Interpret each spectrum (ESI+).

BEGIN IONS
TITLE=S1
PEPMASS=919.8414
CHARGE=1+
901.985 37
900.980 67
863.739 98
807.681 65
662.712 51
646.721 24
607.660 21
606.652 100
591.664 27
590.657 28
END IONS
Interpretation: Unknown. Retention 4328 s.

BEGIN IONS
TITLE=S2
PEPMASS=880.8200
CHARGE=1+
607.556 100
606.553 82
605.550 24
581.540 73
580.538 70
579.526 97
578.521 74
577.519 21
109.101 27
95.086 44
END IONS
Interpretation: By mass alone: 109.101 C8H13+, 95.086 C7H11+. Retention 4324 s.

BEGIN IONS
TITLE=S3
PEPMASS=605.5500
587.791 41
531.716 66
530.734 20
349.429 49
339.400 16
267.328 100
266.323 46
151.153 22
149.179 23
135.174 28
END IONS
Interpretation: The ion is C39H73O4+. A better scan would help confirm this. Retention 4325 s.

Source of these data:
Sample origin: Homo sapiens
Acquired on: LTQ Orbitrap Velos
Time: 36 h
Treatment: mock infection
Material: primary human airway epithelial cells
Method: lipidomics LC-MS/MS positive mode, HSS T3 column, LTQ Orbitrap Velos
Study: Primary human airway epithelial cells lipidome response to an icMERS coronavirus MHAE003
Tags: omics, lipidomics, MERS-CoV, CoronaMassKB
